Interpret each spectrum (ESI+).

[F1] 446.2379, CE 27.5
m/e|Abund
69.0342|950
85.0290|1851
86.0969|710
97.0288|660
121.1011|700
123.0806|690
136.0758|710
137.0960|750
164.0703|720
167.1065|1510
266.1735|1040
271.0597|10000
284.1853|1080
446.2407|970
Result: Tentative composition C21H36NO9+. Some main peaks are unassigned, so the spectrum may be mixed.

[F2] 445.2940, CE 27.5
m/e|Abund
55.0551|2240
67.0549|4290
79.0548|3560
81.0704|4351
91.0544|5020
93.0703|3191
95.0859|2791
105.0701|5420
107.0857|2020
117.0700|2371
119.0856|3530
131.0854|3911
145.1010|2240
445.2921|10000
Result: Tentative formulas, best first: C27H41O5+ (score 0.83, explains 85%). Under C27H41O5+: fragment formulas: 145.1010 C11H13+, 131.0854 C10H11+, 119.0856 C9H11+, 117.0700 C9H9+, 107.0857 C8H11+, 105.0701 C8H9+, 95.0859 C7H11+, 93.0703 C7H9+, 91.0544 C7H7+, 81.0704 C6H9+, 79.0548 C6H7+, 67.0549 C5H7+, 55.0551 C4H7+.

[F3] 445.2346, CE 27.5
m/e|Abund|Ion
81.0705|1650|C6H9+
91.0546|1630|C7H7+
93.0703|1760|C7H9+
105.0702|1880|C8H9+
113.0000|10000|CH6O4P+
119.0856|2430|C9H11+
133.1012|1689|C10H13+
147.1167|1379|C11H15+
161.1326|2090|C12H17+
169.0260|2090|C4H10O5P+
187.0365|1610|C4H12O6P+
241.1949|2810|C18H25+
259.2055|3130|C18H27O+
333.2420|3601|C21H33O3+
Result: C22H38O7P+; most likely C22H37O7P as [M+H]+. No structure assigned. Confidence 0.84.
Structure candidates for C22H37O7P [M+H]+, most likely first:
CCC=CCC=CCC=CCC=CCCCCC(=O)OCC(O)COP(=O)(O)OC (in silico): 0.08
CCC=CCC=CCC=CCC=CCCCCC(=O)OC(CO)COP(=O)(O)OC (in silico): 0.03
none of these: 0.89

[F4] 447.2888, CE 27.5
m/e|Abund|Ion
69.0693|780|C5H9+
81.0691|730|C6H9+
93.0689|790|
95.0844|1240|
98.9831|1360|
107.0843|1150|
109.0999|890|
135.0804|960|C9H11O+
136.9998|1281|
155.0101|1080|
311.2578|990|
329.1899|960|C24H25O+
399.2679|10000|C29H35O+ (CH4O2 lost)
417.2786|8638|C29H37O2+ (CH2O lost)
Result: Tentative composition C30H39O3+. Confidence 0.82.

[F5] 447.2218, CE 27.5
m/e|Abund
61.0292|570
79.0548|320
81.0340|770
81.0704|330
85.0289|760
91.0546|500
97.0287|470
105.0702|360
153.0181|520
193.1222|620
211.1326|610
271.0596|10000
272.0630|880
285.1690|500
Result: By mass alone: 85.0289 C4H5O2+, 81.0340 C5H5O+.

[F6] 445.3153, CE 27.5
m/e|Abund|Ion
55.0550|2639|C4H7+
57.0707|5269|C4H9+
67.0549|2781|C5H7+
69.0342|3320|C4H5O+
71.0862|3621|C5H11+
81.0340|5039|C5H5O+
81.0705|3159|C6H9+
83.0497|5049|C5H7O+
83.0862|1940|C6H11+
85.1016|2330|C6H13+
95.0860|4551|C7H11+
111.0443|10000|C6H7O2+
129.0546|8481|C6H9O3+
189.0755|2480|C8H13O5+
Result: Tentative composition C24H45O7+. Confidence 0.83.

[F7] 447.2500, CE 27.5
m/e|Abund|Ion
57.0343|1541|C3H5O+
67.0549|4280|C5H7+
79.0549|2159|C6H7+
81.0704|4880|C6H9+
91.0547|1210|C7H7+
93.0703|3130|C7H9+
95.0859|3630|C7H11+
107.0858|1700|C8H11+
109.1015|1750|C8H13+
113.0000|10000|CH6O4P+
121.1013|1420|C9H13+
169.0260|2469|C4H10O5P+
261.2215|2040|C18H29O+
335.2576|7158|C21H35O3+
Result: Tentative composition C22H40O7P+. Confidence 0.54.
Structure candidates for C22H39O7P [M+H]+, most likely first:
CCC=CCC=CCC=CCCCCCCCC(=O)OCC(O)COP(=O)(O)OC (in silico): 0.17
none of these: 0.83

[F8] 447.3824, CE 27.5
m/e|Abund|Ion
55.0550|4441|C4H7+
57.0706|7920|C4H9+
69.0705|10000|C5H9+
71.0862|6802|C5H11+
83.0860|7822|C6H11+
85.1017|3831|C6H13+
97.1015|7710|C7H13+
111.1170|5210|C8H15+
125.1325|2200|C9H17+
139.0752|3420|C8H11O2+
165.0910|8081|C10H13O2+
181.0856|4829|C10H13O3+
429.3717|2419|C29H49O2+ (H2O lost)
447.3825|9951|precursor
Result: C29H51O3+; most likely C29H50O3 as [M+H]+. No structure assigned. Class: Prenol lipids. Confidence 0.72.
Structure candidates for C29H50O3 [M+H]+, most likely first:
Tocopherylquinone, CC1=C(C)C(=O)C(CCC(C)(O)CCCC(C)CCCC(C)CCCC(C)C)=C(C)C1=O: 0.30
Cc1c(O)c(C)c2c(c1CO)OC(C)(CCCC(C)CCCC(C)CCCC(C)C)CC2: 0.16
CC1=C(C)C2(O)OC(C)(CCCC(C)CCCC(C)CCCC(C)C)CCC2=C(C)C1=O: 0.10
CC1=C(C)C2=C(CCC(C)(CCCC(C)CCCC(C)CCCC(C)C)O2)C(C)(O)C1=O: 0.07
Cc1c(C)c2c(c(C)c1OO)CCC(C)(CCCC(C)CCCC(C)CCCC(C)C)O2: 0.06
none of these: 0.31

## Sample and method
Species named by the depositors: Catalpa ovata
Acquired on: Q Exactive
Study: Reference metabolome of Catalpa ovata, several tissues, redundant spectra removed
